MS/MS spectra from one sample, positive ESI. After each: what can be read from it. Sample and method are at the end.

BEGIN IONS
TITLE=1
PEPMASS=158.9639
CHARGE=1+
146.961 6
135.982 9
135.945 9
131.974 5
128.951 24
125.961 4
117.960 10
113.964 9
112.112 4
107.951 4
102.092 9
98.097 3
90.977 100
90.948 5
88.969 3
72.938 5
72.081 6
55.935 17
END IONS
Likely inorganic or metal-containing ion. (p = 0.80). Eluted at 498 s.

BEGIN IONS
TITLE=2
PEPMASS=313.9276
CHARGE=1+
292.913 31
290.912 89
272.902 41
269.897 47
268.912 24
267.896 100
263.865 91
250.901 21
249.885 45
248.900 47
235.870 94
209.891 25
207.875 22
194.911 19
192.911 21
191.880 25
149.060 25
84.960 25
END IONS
Likely inorganic or metal-containing ion. (p = 0.80). Eluted at 502 s.

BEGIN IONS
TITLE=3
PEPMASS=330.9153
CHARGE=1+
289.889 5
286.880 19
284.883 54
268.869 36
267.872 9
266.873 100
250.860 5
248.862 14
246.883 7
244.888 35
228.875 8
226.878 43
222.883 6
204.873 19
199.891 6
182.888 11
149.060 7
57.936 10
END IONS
Likely inorganic or metal-containing ion. (p = 0.80). Eluted at 502 s.

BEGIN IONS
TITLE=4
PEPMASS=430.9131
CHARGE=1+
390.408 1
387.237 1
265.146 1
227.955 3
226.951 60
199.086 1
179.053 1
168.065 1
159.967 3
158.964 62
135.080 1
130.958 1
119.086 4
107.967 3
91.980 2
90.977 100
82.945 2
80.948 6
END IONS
Probably not a sample metabolite as such: salt cluster ion, C6H6O12Na7+. (p = 0.84). Eluted at 498 s.

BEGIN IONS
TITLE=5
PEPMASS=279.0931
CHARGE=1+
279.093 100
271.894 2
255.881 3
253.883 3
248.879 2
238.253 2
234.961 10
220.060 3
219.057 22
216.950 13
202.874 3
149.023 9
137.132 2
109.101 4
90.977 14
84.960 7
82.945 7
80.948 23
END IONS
Composition C18H16OP+; not identified further. A better scan would help confirm this. Eluted at 505 s.

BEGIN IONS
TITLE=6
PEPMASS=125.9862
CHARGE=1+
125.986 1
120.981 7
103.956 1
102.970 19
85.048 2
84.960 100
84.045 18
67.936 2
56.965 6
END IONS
Probably not a sample metabolite as such: calcium adduct ion, CaC3H4NO2+. (p = 0.65). Eluted at 504 s.

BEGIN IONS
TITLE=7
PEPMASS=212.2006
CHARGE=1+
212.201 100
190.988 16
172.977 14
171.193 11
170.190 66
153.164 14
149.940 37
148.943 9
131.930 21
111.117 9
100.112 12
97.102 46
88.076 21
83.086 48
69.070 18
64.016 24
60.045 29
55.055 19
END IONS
C13H26NO+; most likely C13H25NO as [M+H]+. No structure assigned. (p = 0.85). Eluted at 499 s.
Peaks:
  m/z 55.055 C4H7+
  m/z 60.045 C2H6NO+
  m/z 69.070 C5H9+
  m/z 83.086 C6H11+
  m/z 88.076 C4H10NO+
  m/z 97.102 C7H13+
  m/z 100.112 C6H14N+
  m/z 111.117 C8H15+
  m/z 153.164 C11H21+ (C2H5NO lost)
  m/z 170.190 C11H24N+ (C2H2O lost)
  m/z 212.201 C13H26NO+ (precursor)

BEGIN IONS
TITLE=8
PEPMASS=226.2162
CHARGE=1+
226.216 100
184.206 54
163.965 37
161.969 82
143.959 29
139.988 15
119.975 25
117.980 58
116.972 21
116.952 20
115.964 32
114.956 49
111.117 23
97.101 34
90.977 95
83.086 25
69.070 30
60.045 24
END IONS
Likely inorganic or metal-containing ion. (p = 0.80). Eluted at 499 s.

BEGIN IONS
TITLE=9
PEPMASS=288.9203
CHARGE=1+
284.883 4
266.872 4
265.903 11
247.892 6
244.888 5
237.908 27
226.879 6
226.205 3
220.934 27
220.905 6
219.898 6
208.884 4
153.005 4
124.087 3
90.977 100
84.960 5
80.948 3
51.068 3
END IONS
Likely inorganic or metal-containing ion. (p = 0.80). Eluted at 505 s.

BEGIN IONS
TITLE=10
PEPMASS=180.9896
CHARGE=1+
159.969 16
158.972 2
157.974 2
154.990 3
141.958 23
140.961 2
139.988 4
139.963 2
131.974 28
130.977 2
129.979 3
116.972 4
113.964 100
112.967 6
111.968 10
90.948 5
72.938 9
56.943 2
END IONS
Likely inorganic or metal-containing ion. (p = 0.80). Eluted at 503 s.

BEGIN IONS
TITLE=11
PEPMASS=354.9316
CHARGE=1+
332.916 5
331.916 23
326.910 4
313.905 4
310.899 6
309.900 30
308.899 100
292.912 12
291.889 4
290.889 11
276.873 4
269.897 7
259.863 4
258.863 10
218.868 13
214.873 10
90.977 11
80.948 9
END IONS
Likely inorganic or metal-containing ion. (p = 0.80). Eluted at 500 s.

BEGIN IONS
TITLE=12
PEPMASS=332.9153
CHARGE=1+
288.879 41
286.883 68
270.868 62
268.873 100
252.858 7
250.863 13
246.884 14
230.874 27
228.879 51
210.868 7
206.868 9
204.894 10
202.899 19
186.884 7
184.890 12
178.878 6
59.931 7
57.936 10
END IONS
Likely inorganic or metal-containing ion. (p = 0.80). Eluted at 500 s.

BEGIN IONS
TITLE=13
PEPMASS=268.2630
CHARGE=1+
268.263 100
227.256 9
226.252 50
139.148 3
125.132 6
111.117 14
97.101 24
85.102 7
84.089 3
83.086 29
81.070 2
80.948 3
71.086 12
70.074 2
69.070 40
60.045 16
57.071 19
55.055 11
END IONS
Tentative composition C17H34NO+. (p = 0.88). Eluted at 502 s.
Peaks:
  m/z 55.055 C4H7+
  m/z 57.071 C4H9+
  m/z 60.045 C2H6NO+
  m/z 69.070 C5H9+
  m/z 71.086 C5H11+
  m/z 81.070 C6H9+
  m/z 83.086 C6H11+
  m/z 85.102 C6H13+
  m/z 97.101 C7H13+
  m/z 111.117 C8H15+
  m/z 125.132 C9H17+
  m/z 139.148 C10H19+
  m/z 226.252 C15H32N+ (C2H2O lost)
  m/z 268.263 C17H34NO+ (precursor)

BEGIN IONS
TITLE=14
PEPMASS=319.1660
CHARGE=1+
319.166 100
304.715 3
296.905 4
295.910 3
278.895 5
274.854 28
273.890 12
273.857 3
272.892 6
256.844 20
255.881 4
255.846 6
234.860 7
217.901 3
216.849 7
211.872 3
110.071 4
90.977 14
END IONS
Fragments with one fitting formula: 110.071 C5H8N3+. Eluted at 500 s.

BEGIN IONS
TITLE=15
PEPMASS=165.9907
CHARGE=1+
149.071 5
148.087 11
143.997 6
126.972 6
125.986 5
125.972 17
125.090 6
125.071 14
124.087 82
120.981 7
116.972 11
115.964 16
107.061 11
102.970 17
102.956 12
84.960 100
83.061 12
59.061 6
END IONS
Likely inorganic or metal-containing ion. A better scan would help confirm this. (p = 0.78). Eluted at 500 s.

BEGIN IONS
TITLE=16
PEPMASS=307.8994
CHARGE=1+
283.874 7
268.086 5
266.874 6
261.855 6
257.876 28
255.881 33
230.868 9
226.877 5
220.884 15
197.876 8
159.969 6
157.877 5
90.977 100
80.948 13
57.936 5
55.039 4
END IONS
Likely inorganic or metal-containing ion. (p = 0.80). Eluted at 502 s.

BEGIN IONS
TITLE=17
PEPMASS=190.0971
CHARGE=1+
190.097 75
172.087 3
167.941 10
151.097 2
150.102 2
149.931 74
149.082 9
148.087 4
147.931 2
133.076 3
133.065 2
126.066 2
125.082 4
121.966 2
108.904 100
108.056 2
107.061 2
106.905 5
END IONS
Likely inorganic or metal-containing ion. A better scan would help confirm this. (p = 0.78). Eluted at 497 s.

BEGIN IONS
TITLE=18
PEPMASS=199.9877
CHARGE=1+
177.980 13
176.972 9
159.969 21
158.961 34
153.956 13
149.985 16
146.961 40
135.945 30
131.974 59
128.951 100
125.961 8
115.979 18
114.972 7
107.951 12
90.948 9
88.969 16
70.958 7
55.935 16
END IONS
Likely inorganic or metal-containing ion. (p = 0.80). Eluted at 505 s.

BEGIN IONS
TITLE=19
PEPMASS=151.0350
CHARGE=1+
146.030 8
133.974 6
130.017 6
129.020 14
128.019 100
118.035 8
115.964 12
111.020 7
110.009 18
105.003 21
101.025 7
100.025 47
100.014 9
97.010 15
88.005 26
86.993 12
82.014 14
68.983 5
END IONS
Probably not a sample metabolite as such: magnesium adduct ion, MgC5H7N2O2+. (p = 0.79). Eluted at 502 s.

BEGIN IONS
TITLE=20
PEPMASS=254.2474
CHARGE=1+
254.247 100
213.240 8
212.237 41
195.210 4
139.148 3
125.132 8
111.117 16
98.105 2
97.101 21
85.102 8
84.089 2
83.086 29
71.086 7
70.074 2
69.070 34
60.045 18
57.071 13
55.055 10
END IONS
C16H32NO+; most likely C16H31NO as [M+H]+. No structure assigned. (p = 0.82). Eluted at 501 s.
Peaks:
  m/z 55.055 C4H7+
  m/z 57.071 C4H9+
  m/z 60.045 C2H6NO+
  m/z 69.070 C5H9+
  m/z 71.086 C5H11+
  m/z 83.086 C6H11+
  m/z 85.102 C6H13+
  m/z 97.101 C7H13+
  m/z 111.117 C8H15+
  m/z 125.132 C9H17+
  m/z 139.148 C10H19+
  m/z 195.210 C14H27+ (C2H5NO lost)
  m/z 212.237 C14H30N+ (C2H2O lost)
  m/z 254.247 C16H32NO+ (precursor)

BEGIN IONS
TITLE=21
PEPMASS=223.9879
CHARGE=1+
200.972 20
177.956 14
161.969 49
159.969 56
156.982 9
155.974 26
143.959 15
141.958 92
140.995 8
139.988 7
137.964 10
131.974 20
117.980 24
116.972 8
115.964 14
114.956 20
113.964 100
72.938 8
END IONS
Likely inorganic or metal-containing ion. (p = 0.80). Eluted at 501 s.

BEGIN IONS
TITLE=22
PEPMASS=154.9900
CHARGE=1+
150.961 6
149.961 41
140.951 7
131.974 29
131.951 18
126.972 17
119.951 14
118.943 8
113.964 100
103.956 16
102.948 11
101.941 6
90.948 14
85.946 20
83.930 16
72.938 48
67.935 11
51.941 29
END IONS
Likely inorganic or metal-containing ion. (p = 0.80). Eluted at 503 s.

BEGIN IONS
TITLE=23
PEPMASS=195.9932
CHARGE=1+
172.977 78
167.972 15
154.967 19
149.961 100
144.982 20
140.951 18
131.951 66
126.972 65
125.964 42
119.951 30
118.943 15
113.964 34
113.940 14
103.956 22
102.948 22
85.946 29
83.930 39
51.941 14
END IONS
Likely inorganic or metal-containing ion. (p = 0.80). Eluted at 501 s.

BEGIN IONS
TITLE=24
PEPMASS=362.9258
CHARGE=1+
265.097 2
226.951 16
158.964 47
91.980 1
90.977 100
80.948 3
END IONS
Probably not a sample metabolite as such: salt cluster ion, C5H5O10Na6+. (p = 0.94). Eluted at 498 s.

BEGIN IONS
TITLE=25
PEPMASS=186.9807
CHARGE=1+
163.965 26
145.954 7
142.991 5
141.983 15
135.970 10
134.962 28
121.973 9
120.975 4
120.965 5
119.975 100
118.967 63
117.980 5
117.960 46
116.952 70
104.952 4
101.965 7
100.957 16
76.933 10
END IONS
Likely inorganic or metal-containing ion. (p = 0.80). Eluted at 499 s.

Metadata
Source: Homo sapiens
Instrument: Q Exactive
This injection: material: blood plasma
Dataset: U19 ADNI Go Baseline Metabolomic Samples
